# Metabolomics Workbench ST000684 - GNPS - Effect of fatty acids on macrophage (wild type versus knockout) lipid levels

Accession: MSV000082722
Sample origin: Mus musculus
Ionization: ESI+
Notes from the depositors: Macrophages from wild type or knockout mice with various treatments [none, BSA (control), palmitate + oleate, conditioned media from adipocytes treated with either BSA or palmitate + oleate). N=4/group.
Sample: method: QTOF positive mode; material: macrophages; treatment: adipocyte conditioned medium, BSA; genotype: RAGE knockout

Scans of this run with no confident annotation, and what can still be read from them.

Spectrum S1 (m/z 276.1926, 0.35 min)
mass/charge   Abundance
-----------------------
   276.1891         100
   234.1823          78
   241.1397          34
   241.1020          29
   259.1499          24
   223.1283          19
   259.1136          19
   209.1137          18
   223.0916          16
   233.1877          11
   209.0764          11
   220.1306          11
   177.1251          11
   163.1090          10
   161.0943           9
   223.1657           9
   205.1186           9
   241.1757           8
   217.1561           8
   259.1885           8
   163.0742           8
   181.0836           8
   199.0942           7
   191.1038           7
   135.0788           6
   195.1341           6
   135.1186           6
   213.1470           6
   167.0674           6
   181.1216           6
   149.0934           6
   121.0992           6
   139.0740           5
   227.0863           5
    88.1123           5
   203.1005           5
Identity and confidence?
Mass differences fit C2H2O to 234.1823, HNCO to 233.1877, C4H8 to 220.1306. Fragments with one fitting formula: 88.1123 C5H14N+.

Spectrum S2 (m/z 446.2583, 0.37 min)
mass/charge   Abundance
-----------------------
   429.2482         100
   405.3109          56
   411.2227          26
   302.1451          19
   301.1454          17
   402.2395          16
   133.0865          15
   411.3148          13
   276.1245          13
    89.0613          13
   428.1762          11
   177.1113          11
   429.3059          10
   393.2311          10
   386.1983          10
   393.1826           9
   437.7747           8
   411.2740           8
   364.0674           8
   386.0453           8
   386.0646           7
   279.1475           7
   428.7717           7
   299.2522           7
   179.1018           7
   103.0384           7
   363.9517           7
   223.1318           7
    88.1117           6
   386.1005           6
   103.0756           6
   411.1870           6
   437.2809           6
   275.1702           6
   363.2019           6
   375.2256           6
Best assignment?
Mass differences fit H2O + NH3 to 411.2227. Fragments with one fitting formula: 133.0865 C6H13O3+, 103.0756 C5H11O2+, 103.0384 C4H7O3+, 88.1117 C5H14N+.

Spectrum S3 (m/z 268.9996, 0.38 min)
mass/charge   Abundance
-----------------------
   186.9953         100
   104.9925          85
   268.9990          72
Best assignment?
Reads as salt cluster ion (C6H9O6Na4+). Estimated probability 0.97.

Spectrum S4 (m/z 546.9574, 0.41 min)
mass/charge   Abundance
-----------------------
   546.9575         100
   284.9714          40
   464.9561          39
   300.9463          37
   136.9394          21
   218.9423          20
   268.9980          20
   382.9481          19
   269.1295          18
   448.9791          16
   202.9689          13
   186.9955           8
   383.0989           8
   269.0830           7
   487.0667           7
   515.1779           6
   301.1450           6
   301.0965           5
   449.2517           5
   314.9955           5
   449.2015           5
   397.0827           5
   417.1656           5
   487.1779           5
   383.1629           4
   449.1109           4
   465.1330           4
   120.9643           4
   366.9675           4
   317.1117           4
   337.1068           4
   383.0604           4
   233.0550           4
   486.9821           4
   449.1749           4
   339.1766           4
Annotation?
Reads as inorganic or metal-containing ion. Estimated probability 0.80.

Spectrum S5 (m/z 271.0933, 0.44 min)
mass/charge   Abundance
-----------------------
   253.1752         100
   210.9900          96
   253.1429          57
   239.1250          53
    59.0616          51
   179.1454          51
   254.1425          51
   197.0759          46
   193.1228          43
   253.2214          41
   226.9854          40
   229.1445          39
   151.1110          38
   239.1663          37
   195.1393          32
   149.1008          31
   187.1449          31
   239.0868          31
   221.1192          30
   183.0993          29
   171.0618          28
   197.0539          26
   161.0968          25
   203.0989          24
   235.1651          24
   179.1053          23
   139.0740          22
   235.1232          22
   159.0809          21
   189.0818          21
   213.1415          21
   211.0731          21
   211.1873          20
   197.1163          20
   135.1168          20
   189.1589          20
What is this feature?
Mass differences fit C2H4O2 to 211.0731. Fragments with one fitting formula: 135.1168 C10H15+.

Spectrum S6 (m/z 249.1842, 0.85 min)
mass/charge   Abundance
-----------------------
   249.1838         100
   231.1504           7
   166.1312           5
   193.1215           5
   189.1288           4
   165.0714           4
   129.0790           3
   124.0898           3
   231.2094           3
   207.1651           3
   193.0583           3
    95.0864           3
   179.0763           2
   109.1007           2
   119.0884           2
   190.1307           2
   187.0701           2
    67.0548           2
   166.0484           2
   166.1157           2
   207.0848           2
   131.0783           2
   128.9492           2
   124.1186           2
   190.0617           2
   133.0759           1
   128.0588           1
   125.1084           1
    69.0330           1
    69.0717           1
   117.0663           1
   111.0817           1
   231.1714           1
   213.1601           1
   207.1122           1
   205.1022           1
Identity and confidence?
Best ion formula, uncertain: C16H25O2+.

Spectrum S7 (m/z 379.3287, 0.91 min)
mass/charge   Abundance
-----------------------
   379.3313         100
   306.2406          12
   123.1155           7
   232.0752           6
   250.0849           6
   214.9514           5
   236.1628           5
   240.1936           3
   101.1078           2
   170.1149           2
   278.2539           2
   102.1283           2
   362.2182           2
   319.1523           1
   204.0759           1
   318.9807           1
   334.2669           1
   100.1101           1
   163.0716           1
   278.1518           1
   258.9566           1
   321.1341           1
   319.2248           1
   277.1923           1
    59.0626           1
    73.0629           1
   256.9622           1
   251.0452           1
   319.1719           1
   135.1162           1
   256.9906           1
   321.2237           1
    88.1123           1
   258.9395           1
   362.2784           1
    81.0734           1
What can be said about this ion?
Fragments with one fitting formula: 135.1162 C10H15+, 102.1283 C6H16N+, 101.1078 C5H13N2+, 88.1123 C5H14N+.

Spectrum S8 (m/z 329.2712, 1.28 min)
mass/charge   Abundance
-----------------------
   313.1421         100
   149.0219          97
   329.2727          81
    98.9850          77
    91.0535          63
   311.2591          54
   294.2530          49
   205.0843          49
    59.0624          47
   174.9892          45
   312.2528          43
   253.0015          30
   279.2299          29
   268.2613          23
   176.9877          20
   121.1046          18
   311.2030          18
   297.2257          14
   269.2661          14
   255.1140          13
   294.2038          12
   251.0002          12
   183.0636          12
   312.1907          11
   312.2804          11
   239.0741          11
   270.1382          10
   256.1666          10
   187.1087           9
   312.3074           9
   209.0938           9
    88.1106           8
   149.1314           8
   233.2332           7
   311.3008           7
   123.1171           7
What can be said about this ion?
Mass differences fit H2O to 311.2591. Fragments with one fitting formula: 123.1171 C9H15+, 91.0535 C7H7+. Often a marker: 91.0535 (benzyl or tropylium); isomers are possible.

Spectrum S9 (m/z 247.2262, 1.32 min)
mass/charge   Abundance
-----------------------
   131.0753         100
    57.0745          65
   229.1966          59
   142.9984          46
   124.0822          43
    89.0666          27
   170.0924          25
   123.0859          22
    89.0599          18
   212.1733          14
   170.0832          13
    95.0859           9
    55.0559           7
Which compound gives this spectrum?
Fragments with one fitting formula: 89.0599 C4H9O2+. Often a marker: 89.0599 (polyethylene glycol unit); isomers are possible.

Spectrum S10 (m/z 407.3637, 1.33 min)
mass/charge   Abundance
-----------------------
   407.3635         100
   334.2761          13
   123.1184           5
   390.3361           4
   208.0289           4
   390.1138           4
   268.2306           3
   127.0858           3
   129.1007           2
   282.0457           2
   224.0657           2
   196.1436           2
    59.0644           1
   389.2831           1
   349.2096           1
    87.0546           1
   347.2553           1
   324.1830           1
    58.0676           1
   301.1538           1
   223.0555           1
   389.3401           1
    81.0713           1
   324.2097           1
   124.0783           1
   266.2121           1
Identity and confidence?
Mass differences fit NH3 to 390.3361. Fragments with one fitting formula: 87.0546 C3H7N2O+.

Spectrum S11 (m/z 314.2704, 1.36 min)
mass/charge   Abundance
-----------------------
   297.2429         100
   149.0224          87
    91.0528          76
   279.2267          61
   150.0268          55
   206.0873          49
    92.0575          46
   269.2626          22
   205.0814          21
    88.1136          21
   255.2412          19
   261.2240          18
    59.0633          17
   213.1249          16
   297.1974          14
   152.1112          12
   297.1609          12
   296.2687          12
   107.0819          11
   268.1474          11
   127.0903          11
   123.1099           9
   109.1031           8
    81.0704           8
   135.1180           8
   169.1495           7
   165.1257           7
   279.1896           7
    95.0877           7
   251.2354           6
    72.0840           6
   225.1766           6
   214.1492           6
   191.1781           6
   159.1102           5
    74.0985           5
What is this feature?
Mass differences fit NH3 to 297.2429. Fragments with one fitting formula: 81.0704 C6H9+.

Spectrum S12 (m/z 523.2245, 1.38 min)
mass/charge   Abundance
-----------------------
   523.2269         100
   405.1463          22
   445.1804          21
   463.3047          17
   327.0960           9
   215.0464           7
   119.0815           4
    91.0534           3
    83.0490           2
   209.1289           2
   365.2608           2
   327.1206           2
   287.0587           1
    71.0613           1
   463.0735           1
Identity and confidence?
Fragments with one fitting formula: 91.0534 C7H7+, 71.0613 C3H7N2+.

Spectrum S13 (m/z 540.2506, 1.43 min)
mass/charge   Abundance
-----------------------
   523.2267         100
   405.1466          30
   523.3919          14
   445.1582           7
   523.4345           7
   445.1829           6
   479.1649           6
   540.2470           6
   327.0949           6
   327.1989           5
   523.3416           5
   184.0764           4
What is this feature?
Ranked ion formulas (unconfirmed): C29H38N3O5S+ (67% of fragment height); C23H39N3NaO10+ (67% of fragment height).

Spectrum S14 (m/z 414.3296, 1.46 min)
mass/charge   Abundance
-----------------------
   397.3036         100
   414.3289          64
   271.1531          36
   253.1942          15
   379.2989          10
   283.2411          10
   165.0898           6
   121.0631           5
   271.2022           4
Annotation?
Mass differences fit NH3 to 397.3036. Ranked ion formulas (unconfirmed): C22H44N3O4+ (91% of fragment height). If right, neutral C22H43N3O4, [M+H]+. Assuming C22H44N3O4+: fragment formulas: 397.3036 C22H41N2O4+, 283.2411 C21H31+, 271.2022 C14H27N2O3+, 253.1942 C19H25+, 165.0898 C10H13O2+.

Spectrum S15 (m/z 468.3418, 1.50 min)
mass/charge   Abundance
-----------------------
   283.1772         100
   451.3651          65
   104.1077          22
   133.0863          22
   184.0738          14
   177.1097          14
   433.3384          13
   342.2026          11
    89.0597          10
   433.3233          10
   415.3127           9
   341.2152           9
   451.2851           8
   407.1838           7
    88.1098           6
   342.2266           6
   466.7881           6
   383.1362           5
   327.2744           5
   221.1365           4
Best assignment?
Fragments with one fitting formula: 133.0863 C6H13O3+, 104.1077 C5H14NO+, 89.0597 C4H9O2+. Often a marker: 133.0863 (polyethylene glycol unit), 104.1077 (choline); isomers are possible.
